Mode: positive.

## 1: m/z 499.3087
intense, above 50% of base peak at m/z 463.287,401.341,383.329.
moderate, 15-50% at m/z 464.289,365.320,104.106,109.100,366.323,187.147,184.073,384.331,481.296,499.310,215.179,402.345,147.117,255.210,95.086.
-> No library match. No confident formula. Mass differences fit H2O to 481.296, 2 H2O to 463.287. By mass alone: 147.117 C11H15+, 109.100 C8H13+, 104.106 C5H14NO+, 95.086 C7H11+. Elutes at 0.9 min.

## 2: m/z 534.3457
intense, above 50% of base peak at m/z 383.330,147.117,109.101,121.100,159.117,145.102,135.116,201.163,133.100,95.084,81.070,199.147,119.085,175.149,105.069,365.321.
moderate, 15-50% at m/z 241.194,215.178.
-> Ion formula probably C27H52NO7S+. This scan alone may not settle the call. (p = 0.83). Elutes at 1.0 min.
Assigned peaks: 365.321 = C24H45S+ | 241.194 = C18H25+ | 215.178 = C16H23+ | 201.163 = C15H21+ | 199.147 = C15H19+ | 147.117 = C11H15+ | 135.116 = C10H15+ | 121.100 = C9H13+ | 119.085 = C9H11+ | 109.101 = C8H13+ | 105.069 = C8H9+ | 81.070 = C6H9+

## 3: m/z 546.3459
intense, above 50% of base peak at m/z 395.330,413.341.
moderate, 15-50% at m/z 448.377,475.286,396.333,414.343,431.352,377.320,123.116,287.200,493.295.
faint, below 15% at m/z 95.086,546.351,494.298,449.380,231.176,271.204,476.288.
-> Ion formula C28H52NO7S+; adduct and structure open. Elutes at 1.0 min.

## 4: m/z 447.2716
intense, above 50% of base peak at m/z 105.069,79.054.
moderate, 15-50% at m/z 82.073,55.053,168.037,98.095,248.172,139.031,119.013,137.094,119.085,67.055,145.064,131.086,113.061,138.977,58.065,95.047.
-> Ion C24H40NaO6+, likely [M+Na]+ of C24H40O6; structure open. (p = 0.73). Elutes at 1.1 min.
Assigned peaks: 145.064 = C10H9O+ | 131.086 = C10H11+ | 119.085 = C9H11+ | 105.069 = C8H9+ | 95.047 = C4H8NaO+ | 79.054 = C6H7+ | 67.055 = C5H7+ | 55.053 = C4H7+

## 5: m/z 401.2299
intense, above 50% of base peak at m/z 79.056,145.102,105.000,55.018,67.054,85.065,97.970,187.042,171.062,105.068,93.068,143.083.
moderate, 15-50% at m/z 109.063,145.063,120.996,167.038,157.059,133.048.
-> Ion C22H34NaO5+, likely [M+Na]+ of C22H34O5; structure open. Elutes at 1.1 min.

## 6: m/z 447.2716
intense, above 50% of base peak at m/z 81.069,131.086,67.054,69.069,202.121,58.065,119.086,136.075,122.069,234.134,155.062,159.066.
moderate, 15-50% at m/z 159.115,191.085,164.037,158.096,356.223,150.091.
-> Ion formula probably C24H40NaO6+. This scan alone may not settle the call. Elutes at 1.2 min.

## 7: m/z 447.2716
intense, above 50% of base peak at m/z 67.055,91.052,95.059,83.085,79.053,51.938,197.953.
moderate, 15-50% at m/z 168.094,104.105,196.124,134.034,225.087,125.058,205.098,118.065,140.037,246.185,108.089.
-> Ion formula probably C24H40NaO6+. Elutes at 1.2 min.

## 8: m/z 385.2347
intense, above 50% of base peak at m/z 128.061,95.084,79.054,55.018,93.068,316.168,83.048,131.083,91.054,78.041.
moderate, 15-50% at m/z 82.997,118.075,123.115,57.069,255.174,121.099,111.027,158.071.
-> Ion formula probably C22H34NaO4+. (p = 0.80). Elutes at 1.2 min.
Assigned peaks: 255.174 = C18H23O+ | 128.061 = C10H8+• | 95.084 = C7H11+ | 91.054 = C7H7+ | 79.054 = C6H7+ | 57.069 = C4H9+ | 55.018 = C3H3O+

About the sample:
Source: Tunicata
Acquired on: 6545 Q-TOF LC/MS
Preparation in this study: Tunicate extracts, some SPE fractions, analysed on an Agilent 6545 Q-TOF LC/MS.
Method: Agilent 6545 Q-TOF LC/MS
Material: tunicate
Data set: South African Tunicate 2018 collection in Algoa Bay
